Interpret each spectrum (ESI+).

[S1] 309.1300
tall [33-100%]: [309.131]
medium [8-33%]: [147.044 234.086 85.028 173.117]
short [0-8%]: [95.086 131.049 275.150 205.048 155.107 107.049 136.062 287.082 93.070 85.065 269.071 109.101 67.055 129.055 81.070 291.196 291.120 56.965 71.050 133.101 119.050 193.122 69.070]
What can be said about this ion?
Precursor loses H2O to 291.120. Likely formula C14H22O6 ([M+Na]+, ion C14H22NaO6+). This scan alone may not settle the call. (p = 0.86). Eluted at 144 s.

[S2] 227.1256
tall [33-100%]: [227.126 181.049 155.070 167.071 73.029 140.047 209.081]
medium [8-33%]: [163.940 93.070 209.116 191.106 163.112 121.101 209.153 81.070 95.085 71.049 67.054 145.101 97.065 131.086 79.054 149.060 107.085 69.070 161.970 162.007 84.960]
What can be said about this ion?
Precursor loses H2O to 209.116. Ion formula probably C10H20NaO4+. This spectrum alone may not be enough to confirm it. Eluted at 144 s.

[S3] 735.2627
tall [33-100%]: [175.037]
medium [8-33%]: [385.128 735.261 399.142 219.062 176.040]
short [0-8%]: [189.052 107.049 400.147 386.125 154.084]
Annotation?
Ion formula probably C37H44NaO14+. (p = 0.66). Eluted at 145 s.
Possible structures for C37H44O14 [M+Na]+ (probability): COc1cc(C(O)C(CO)Oc2ccc(C(O)C(CO)Oc3ccc(C(O)C(CO)c4ccc(O)c(OC)c4)cc3OC)cc2OC)ccc1O: 13%; other: 87%

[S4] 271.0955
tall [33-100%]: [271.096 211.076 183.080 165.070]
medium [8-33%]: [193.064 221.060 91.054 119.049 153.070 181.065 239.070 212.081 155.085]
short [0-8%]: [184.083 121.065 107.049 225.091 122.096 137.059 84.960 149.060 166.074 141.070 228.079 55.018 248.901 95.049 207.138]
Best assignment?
Precursor loses CH4O to 239.070, CH2O2 to 225.091, C2H4O2 to 211.076. Fragments: 221.060 C15H9O2+, 211.076 C14H11O2+, 193.064 C14H9O+, 183.080 C13H11O+, 165.070 C13H9+, 91.054 C7H7+. Tentatively COc1cc(C=Cc2ccc(O)c(C=O)c2)ccc1O or a related isomer (C16H14O4, [M+H]+). (p = 0.50). Eluted at 145 s.
Possible structures for C16H14O4 [M+H]+ (probability): COc1cc(C=Cc2ccc(O)c(C=O)c2)ccc1O: 12%; COc1cc(C=Cc2ccc(O)cc2)cc(C=O)c1O (in silico): 5%; other: 83%

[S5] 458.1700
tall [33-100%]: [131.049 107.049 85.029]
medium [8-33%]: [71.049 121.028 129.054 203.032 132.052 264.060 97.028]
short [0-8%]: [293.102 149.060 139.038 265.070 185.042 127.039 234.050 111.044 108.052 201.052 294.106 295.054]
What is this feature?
Fragments with one fitting formula: 85.029 C4H5O2+. Ranked ion formulas (unconfirmed): C26H24N3O5+ (score 0.10, explains 100%). Eluted at 145 s.

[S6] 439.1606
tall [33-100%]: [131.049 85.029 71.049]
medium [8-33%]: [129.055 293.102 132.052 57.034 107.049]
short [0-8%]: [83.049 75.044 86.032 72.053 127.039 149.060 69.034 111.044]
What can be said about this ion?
Precursor loses C6H10O4 to 293.102. Main product ions: 131.049 C9H7O+, 85.029 C4H5O2+, 71.049 C4H7O+. Tentatively CC1OC(OCC2OC(OC(=O)C=Cc3ccccc3)C(O)C(O)C2O)C(O)C(O)C1O or a related isomer (C21H28O11, [M+H-H2O]+). (p = 0.52). Eluted at 146 s.
Possible structures for C21H28O11 [M+H-H2O]+ (probability): CC1OC(OCC2OC(OC(=O)C=Cc3ccccc3)C(O)C(O)C2O)C(O)C(O)C1O: 34%; other: 66%

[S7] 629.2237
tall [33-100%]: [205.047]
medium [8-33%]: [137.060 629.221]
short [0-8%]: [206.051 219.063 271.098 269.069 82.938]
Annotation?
Likely formula C30H38O13 ([M+Na]+, ion C30H38NaO13+). (p = 0.74). Eluted at 146 s.

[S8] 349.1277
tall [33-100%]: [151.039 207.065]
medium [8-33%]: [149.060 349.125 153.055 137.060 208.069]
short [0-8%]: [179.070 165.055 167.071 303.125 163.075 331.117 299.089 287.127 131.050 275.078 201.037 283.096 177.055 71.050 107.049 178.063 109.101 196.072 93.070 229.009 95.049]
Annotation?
Fragments: 207.065 C11H11O4+, 153.055 C8H9O3+, 151.039 C8H7O3+, 149.060 C9H9O2+. Likely formula C18H20O7 ([M+H]+, ion C18H21O7+). (p = 0.85). Eluted at 148 s.

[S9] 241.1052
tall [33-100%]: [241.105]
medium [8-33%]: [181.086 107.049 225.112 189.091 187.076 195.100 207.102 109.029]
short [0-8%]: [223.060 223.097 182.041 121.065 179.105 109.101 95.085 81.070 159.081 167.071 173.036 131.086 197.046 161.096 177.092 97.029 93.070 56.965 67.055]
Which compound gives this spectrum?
Precursor loses CH2O2 to 195.100. Likely formula C10H18O5 ([M+Na]+, ion C10H18NaO5+). Another ion of the same compound would help confirm this. (p = 0.88). Eluted at 148 s.

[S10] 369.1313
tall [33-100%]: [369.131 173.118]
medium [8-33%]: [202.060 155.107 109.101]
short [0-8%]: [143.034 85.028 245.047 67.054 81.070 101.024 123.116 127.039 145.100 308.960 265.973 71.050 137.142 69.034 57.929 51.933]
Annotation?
Fragments with one fitting formula: 123.116 C9H15+, 109.101 C8H13+, 101.024 C4H5O3+, 85.028 C4H5O2+, 81.070 C6H9+, 67.054 C5H7+. Ranked ion formulas (unconfirmed): C14H26O9P+ (score 0.30, explains 80%). Eluted at 148 s.

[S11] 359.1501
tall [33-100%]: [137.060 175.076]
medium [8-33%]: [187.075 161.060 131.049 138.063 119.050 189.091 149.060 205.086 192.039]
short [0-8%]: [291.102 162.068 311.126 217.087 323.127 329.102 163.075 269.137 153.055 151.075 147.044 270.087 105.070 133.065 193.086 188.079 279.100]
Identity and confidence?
[M+H-H2O]+ of C20H24O7; best candidate, uncertain: COc1cc(C(O)C(CO)Oc2ccc(C=CCO)cc2OC)ccc1O. (p = 0.56). Eluted at 149 s.
Possible structures for C20H24O7 [M+H-H2O]+ (probability): COc1cc(C(O)C(CO)Oc2ccc(C=CCO)cc2OC)ccc1O: 56%; other: 44%

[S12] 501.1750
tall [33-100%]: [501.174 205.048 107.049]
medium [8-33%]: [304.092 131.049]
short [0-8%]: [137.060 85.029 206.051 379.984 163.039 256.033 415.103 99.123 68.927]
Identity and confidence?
Likely formula C24H30O10 ([M+Na]+, ion C24H30NaO10+). This scan alone may not settle the call. (p = 0.81). Eluted at 150 s.

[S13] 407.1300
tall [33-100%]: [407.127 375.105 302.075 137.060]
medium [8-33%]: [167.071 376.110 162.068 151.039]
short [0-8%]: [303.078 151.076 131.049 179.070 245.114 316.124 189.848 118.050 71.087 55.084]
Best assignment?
Precursor loses CH4O to 375.105. Fragments with one fitting formula: 118.050 C4H8NO3+, 71.087 C5H11+. Ranked ion formulas (unconfirmed): C15H23N2O11+ (score 0.20, explains 93%). Eluted at 150 s.

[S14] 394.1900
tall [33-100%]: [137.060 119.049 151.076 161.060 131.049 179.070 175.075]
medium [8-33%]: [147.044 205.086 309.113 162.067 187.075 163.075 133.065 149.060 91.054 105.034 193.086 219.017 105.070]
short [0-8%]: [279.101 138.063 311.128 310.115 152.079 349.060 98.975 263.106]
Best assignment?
Fragments with one fitting formula: 105.070 C8H9+, 91.054 C7H7+. Eluted at 150 s.

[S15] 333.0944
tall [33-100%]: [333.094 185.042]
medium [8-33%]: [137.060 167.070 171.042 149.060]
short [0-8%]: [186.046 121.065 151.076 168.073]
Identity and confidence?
Precursor loses C6H10O5 to 171.042. Peaks explained: 185.042 C6H10NaO5+, 167.070 C9H11O3+, 137.060 C8H9O2+. Tentatively 1-O-trans-cinnamoyl-beta-D-glucopyranose, O=C(C=Cc1ccccc1)OC1OC(CO)C(O)C(O)C1O or a related isomer (C15H18O7, [M+Na]+). (p = 0.51). Eluted at 150 s.
Possible structures for C15H18O7 [M+Na]+ (probability): 1-O-trans-cinnamoyl-beta-D-glucopyranose, O=C(C=Cc1ccccc1)OC1OC(CO)C(O)C(O)C1O: 51%; other: 49%

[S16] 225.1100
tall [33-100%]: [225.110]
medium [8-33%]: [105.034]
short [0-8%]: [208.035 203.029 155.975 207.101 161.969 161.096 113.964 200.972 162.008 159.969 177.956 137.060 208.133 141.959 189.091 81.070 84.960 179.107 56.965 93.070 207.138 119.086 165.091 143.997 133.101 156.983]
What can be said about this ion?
Precursor loses H2O to 207.101. Ion formula probably C10H18NaO4+. This spectrum alone may not be enough to confirm it. Eluted at 151 s.

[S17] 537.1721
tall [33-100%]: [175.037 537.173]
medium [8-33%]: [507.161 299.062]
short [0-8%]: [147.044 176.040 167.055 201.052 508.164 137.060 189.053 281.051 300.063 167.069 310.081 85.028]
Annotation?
Precursor loses CH2O to 507.161. Likely formula C27H30O10 ([M+Na]+, ion C27H30NaO10+). (p = 0.84). Eluted at 152 s.
Possible structures for C27H30O10 [M+Na]+ (probability): COc1cc(C(CO)C(=O)c2ccc(OC(CO)C(O)c3ccc(O)c(OC)c3)c(OC)c2)ccc1O: 23%; other: 77%

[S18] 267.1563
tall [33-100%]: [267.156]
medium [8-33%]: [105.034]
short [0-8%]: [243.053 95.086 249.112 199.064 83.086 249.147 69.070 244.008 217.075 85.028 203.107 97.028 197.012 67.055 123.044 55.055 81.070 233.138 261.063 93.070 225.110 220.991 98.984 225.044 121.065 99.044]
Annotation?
Precursor loses H2O to 249.147, C3H6 to 225.110. Ion formula probably C13H24NaO4+. This spectrum alone may not be enough to confirm it. (p = 0.74). Eluted at 152 s.
Possible structures for C13H24O4 [M+Na]+ (probability): Brassylic acid, O=C(O)CCCCCCCCCCCC(=O)O: 24%; other: 76%

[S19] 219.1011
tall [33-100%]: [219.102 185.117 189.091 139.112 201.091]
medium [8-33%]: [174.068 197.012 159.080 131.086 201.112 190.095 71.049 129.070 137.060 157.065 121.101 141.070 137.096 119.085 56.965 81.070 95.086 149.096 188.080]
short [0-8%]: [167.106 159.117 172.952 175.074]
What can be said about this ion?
Precursor loses H2O to 201.091, CH2O to 189.091, C2H4O2 to 159.080. Composition C13H15O3+; not identified further. May be an in-source fragment. (p = 0.99). Eluted at 152 s.

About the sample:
Instrument: Q Exactive
Preparation in this study: Fecal pellets (50 mg) extracted with 50% MeOH, bead homogenized, lyophilized, resuspended in 50% MeOH; Vanquish UHPLC Kinetex C18, Q Exactive, positive mode, MS/MS.
Material: bedding
Run type: medium control
Study: ONR RatStudy
Tags: Sleep Deprivation
Accession: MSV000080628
